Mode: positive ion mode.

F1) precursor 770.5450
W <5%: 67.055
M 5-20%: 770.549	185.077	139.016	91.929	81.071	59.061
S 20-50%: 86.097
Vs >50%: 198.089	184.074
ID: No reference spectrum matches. Formula: undetermined. Fragments with one fitting formula: 86.097 C5H12N+, 81.071 C6H9+, 59.061 C2H7N2+. tR 397 s.

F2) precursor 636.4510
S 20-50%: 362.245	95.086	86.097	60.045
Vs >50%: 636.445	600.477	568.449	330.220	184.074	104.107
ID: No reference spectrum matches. Formula: undetermined. Neutral losses: HCl to 600.477. Fragments with one fitting formula: 104.107 C5H14NO+, 95.086 C7H11+, 86.097 C5H12N+, 60.045 C2H6NO+. Possible markers: 104.107 (choline). tR 399 s.

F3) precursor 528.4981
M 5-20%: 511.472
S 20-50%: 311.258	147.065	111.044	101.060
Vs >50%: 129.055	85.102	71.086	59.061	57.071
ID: C32H66NO4+; most likely C32H62O4 as [M+NH4]+. No structure assigned. Likely class: Fatty Acyls. (p = 0.89). tR 399 s.
Annotated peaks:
- m/z 511.472 C32H63O4+
- m/z 147.065 C6H11O4+
- m/z 129.055 C6H9O3+
- m/z 111.044 C6H7O2+
- m/z 101.060 C5H9O2+
- m/z 85.102 C6H13+
- m/z 71.086 C5H11+
- m/z 57.071 C4H9+
Chance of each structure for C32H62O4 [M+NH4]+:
- bis(11-methyldodecyl) hexanedioate, CC(C)CCCCCCCCCCOC(=O)CCCCC(=O)OCCCCCCCCCCC(C)C (0.16)
- ditridecyl hexanedioate, CCCCCCCCCCCCCOC(=O)CCCCC(=O)OCCCCCCCCCCCCC (0.12)
- other (0.72)

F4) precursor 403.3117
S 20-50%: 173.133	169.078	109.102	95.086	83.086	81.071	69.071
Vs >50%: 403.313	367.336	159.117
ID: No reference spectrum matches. Candidate ion formulas, none certain: C27H44Cl+ (score 0.09, explains 100%). Neutral losses: HCl to 367.336. Fragments with one fitting formula: 173.133 C13H17+, 159.117 C12H15+, 109.102 C8H13+, 95.086 C7H11+, 83.086 C6H11+, 81.071 C6H9+, 69.071 C5H9+. tR 403 s.

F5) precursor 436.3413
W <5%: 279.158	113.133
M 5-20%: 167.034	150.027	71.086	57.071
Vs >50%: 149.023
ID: C26H46NO4+; most likely C26H42O4 as [M+NH4]+. No structure assigned. (p = 0.93). tR 404 s.
Annotated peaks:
- m/z 279.158 C16H23O4+
- m/z 167.034 C8H7O4+
- m/z 149.023 C8H5O3+
- m/z 71.086 C5H11+
- m/z 57.071 C4H9+
Chance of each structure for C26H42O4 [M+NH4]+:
- Dinonyl phthalate, CCCCCCCCCOC(=O)c1ccccc1C(=O)OCCCCCCCCC (0.11)
- Octyl decyl phthalate, CCCCCCCCCCOC(=O)c1ccccc1C(=O)OCCCCCCCC (0.05)
- 1-O-heptyl 2-O-undecyl benzene-1,2-dicarboxylate, CCCCCCCCCCCOC(=O)c1ccccc1C(=O)OCCCCCCC (0.04)
- bis(2-ethylheptyl) benzene-1,2-dicarboxylate, CCCCCC(CC)COC(=O)c1ccccc1C(=O)OCC(CC)CCCCC (0.03)
- other (0.77)

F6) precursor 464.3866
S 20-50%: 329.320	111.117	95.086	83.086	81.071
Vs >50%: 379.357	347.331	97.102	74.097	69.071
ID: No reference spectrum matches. Formula: undetermined. Fragments with one fitting formula: 111.117 C8H15+, 97.102 C7H13+, 95.086 C7H11+, 83.086 C6H11+, 81.071 C6H9+, 74.097 C4H12N+, 69.071 C5H9+. tR 405 s.

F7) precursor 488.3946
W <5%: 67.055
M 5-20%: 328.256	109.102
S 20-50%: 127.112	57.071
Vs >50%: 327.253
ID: Best ion formula, uncertain: C27H54NO6+. tR 405 s.
Annotated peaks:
- m/z 327.253 C19H35O4+
- m/z 127.112 C8H15O+
- m/z 109.102 C8H13+
- m/z 57.071 C4H9+

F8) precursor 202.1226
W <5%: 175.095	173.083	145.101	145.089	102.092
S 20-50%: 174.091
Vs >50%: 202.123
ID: Tentatively 6-ethoxy-2,4-dimethylquinoline, CCOc1ccc2nc(C)cc(C)c2c1 (C13H15NO, [M+H]+). (p = 0.66). tR 405 s.
Annotated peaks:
- m/z 202.123 C13H16NO+ (precursor)
- m/z 174.091 C11H12NO+
Chance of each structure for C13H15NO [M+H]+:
- 6-ethoxy-2,4-dimethylquinoline, CCOc1ccc2nc(C)cc(C)c2c1 (0.66)
- other (0.34)

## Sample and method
Organism or sample type: Homo sapiens
Preparation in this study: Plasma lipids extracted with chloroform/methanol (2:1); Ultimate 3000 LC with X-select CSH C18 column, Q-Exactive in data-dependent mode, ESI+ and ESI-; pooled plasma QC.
Extract: chloroform/methanol (2:1)
Material: plasma
Dataset: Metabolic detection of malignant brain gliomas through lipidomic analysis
